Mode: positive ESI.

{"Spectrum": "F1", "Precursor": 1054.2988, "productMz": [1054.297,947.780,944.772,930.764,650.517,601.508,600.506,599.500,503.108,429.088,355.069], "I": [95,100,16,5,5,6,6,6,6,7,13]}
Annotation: Reads as siloxane background ion. A better scan would help confirm this. (p = 0.93). Retention 595 s.

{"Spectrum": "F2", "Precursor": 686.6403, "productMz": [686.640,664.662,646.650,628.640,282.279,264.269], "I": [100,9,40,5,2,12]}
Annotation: Probably Cer 43:1;O2, C43H85NO3, as [M+Na]+. This ion alone may not settle the call. (p = 0.90). Retention 544 s.

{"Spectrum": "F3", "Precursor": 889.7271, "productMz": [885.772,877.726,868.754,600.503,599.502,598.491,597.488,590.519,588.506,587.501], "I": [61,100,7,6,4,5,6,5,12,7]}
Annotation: Best ion formula, uncertain: C58H97O6+. Retention 609 s.

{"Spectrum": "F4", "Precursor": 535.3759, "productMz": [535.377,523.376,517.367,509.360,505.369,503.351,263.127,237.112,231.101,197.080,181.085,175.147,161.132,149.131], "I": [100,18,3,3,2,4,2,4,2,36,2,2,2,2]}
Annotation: Losses from the precursor: CH4O to 503.351. Tentative formulas, best first: C35H51O4+ (score 0.88, explains 83%). Assuming C35H51O4+: fragment formulas: 517.367 C35H49O3+, 509.360 C33H49O4+, 505.369 C34H49O3+, 503.351 C34H47O3+, 237.112 C13H17O4+, 197.080 C10H13O4+. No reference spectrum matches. Retention 566 s.

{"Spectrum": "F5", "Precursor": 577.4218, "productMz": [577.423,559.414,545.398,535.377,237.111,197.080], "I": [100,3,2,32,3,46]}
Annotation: Losses from the precursor: C3H6 to 535.377. Tentative formulas, best first: C36H58NaO4+ (score 0.16, explains 90%). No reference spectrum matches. Retention 566 s.

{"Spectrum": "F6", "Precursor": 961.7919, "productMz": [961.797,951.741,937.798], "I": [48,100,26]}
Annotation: Best ion formula, uncertain: C61H105N2O6+. This ion alone may not settle the call. Much of the strong signal is not assigned to this ion. Retention 602 s.

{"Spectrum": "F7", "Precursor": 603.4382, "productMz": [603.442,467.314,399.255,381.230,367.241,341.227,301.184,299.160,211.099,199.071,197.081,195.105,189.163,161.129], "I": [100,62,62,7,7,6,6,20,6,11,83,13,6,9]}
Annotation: Fragments: 399.255 C25H35O4+, 299.160 C17H24NaO3+, 197.081 C10H13O4+. Best ion formula, uncertain: C38H60NaO4+. (p = 0.54). Retention 598 s.

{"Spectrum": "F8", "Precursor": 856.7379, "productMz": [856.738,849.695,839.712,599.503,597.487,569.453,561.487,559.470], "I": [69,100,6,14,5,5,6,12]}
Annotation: The ion is C54H98NO6+. Much of the strong signal is not assigned to this ion. Retention 593 s.

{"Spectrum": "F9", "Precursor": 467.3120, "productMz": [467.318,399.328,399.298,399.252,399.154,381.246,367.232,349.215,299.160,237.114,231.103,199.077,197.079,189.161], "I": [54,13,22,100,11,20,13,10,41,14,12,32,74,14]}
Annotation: Losses from the precursor: C5H8 to 399.252. No formula scored well. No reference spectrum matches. Retention 598 s.

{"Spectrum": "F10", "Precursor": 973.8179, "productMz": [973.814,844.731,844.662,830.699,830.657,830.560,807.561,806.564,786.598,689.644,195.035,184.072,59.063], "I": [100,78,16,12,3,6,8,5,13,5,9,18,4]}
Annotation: Best ion formula, uncertain: C59H109N2O8+. This ion alone may not settle the call. (p = 0.62). Retention 535 s.

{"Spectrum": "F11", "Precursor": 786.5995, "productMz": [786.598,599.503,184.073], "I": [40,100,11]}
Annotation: Best ion formula, uncertain: C44H85NO8P+. Likely class: Glycerophospholipids. A better scan would help confirm this. (p = 0.83). Retention 603 s.

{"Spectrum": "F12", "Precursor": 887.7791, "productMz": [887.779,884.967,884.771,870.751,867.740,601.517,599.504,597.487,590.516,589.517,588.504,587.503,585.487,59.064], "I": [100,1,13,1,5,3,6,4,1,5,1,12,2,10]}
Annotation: The ion is C55H103N2O6+. This ion alone may not settle the call. (p = 0.90). Retention 607 s.

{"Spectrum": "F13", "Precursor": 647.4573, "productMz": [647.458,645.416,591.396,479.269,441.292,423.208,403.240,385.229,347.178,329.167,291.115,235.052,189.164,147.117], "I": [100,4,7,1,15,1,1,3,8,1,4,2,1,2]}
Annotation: Losses from the precursor: C4H8 to 591.396. Fragments: 591.396 C38H56O3P+, 347.178 C20H28O3P+, 291.115 C16H20O3P+. [M+H]+ of C42H63O3P; best candidate, uncertain: Irgafos 168, CC(C)(C)c1ccc(OP(Oc2ccc(C(C)(C)C)cc2C(C)(C)C)Oc2ccc(C(C)(C)C)cc2C(C)(C)C)c(C(C)(C)C)c1. (p = 0.60). Retention 538 s.
Candidates for C42H63O3P [M+H]+, with the chance of each: Irgafos 168, CC(C)(C)c1ccc(OP(Oc2ccc(C(C)(C)C)cc2C(C)(C)C)Oc2ccc(C(C)(C)C)cc2C(C)(C)C)c(C(C)(C)C)c1 (0.60) | tris(3,5-ditert-butylphenyl) phosphite, CC(C)(C)c1cc(OP(Oc2cc(C(C)(C)C)cc(C(C)(C)C)c2)Oc2cc(C(C)(C)C)cc(C(C)(C)C)c2)cc(C(C)(C)C)c1 (0.07) | none of these (0.33)

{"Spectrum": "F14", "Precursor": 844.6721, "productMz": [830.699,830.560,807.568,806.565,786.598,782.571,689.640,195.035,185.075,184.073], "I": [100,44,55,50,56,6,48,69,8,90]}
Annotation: Best ion formula, uncertain: C48H95NO8P+. A better scan would help confirm this. (p = 0.72). Retention 535 s.

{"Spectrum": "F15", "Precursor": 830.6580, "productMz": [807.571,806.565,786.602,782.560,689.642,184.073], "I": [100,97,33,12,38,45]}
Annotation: Losses from the precursor: C2H8NO4P to 689.642. Peaks explained: 786.602 C44H85NO8P+, 689.642 C45H85O4+, 184.073 C5H15NO4P+. Best ion formula, uncertain: C47H93NO8P+. Retention 535 s.

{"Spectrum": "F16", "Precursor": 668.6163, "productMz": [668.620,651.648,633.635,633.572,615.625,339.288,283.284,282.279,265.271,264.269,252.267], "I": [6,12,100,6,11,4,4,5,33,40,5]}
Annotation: The ion is C41H82NO5+. A better scan would help confirm this. Much of the strong signal is not assigned to this ion. Retention 534 s.

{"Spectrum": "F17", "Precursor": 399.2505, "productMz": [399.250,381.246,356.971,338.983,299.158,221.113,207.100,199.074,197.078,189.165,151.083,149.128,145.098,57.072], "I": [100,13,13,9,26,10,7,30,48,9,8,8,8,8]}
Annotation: Main product ions: 199.074 C6H16O5P+, 189.165 C14H21+. Best ion formula, uncertain: C18H40O7P+. Retention 598 s.

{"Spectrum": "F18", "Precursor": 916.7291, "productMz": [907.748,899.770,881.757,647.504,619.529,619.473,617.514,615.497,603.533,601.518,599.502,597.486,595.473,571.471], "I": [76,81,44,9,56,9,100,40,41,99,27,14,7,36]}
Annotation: Best ion formula, uncertain: C59H96NO6+. Retention 577 s.

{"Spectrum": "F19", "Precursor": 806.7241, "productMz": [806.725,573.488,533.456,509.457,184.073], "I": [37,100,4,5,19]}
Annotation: Best ion formula, uncertain: C50H96NO6+. A better scan would help confirm this. Retention 601 s.

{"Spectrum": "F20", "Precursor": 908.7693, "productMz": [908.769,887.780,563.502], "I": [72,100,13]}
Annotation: Best ion formula, uncertain: C58H102NO6+. Much of the strong signal is not assigned to this ion. Retention 607 s.

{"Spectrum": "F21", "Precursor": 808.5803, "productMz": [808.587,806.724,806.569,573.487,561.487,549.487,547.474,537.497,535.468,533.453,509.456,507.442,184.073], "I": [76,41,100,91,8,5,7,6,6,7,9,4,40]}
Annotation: Best ion formula, uncertain: C44H84NNaO8P+. This ion alone may not settle the call. Retention 601 s.

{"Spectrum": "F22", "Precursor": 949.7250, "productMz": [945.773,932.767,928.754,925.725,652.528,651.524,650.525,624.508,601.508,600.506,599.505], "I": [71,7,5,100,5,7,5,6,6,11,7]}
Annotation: The ion is C61H98NaO6+. This ion alone may not settle the call. Retention 597 s.

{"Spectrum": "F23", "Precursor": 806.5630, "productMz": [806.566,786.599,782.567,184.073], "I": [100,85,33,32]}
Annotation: Best ion formula, uncertain: C46H81NO8P+. A better scan would help confirm this. Retention 534 s.

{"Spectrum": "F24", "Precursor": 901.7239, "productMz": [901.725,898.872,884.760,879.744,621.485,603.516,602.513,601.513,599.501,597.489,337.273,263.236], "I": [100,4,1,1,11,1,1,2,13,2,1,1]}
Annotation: Assigned ions: 603.516 C42H67O2+, 263.236 C18H31O+. Best ion formula, uncertain: C57H98NaO6+. Retention 600 s.

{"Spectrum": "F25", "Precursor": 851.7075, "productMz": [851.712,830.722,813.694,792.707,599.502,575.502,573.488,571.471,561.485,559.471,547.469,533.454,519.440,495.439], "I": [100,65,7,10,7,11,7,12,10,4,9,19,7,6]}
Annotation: Peaks explained: 599.502 C39H67O4+, 575.502 C37H67O4+, 571.471 C37H63O4+, 561.485 C36H65O4+, 533.454 C34H61O4+, 519.440 C33H59O4+. Best ion formula, uncertain: C55H95O6+. Retention 588 s.

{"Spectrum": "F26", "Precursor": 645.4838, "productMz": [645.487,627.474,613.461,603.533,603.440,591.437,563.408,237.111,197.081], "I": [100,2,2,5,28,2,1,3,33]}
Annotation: Losses from the precursor: C3H6 to 603.440. Assigned ions: 613.461 C42H61O3+, 603.440 C40H59O4+, 563.408 C37H55O4+, 197.081 C10H13O4+. Best ion formula, uncertain: C43H65O4+. (p = 0.65). Retention 567 s.

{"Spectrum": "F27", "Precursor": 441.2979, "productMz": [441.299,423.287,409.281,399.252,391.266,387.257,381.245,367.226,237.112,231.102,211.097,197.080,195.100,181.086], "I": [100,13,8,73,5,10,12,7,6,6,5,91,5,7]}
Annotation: Losses from the precursor: H2O to 423.287, C3H6 to 399.252. Best ion formula, uncertain: C28H41O4+. A better scan would help confirm this. (p = 0.68). Retention 568 s.

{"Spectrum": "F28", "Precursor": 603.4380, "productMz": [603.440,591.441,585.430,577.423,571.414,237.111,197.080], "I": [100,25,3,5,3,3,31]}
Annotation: Tentative formulas, best first: C38H60NaO4+ (score 0.15, explains 97%). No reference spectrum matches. Retention 567 s.

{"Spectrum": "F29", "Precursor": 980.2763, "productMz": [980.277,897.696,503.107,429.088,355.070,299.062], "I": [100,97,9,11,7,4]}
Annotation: Reads as siloxane background ion. A better scan would help confirm this. (p = 0.93). Retention 579 s.

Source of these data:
Source: Rattus norvegicus
Preparation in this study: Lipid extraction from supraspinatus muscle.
This injection: health: rotator cuff tear; setting: right shoulder; material: supraspinatus muscle; time: 0 days after surgery
Title: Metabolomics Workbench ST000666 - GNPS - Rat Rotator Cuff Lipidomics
Keywords: Metabolomics Workbench, ST000666, MS analysis
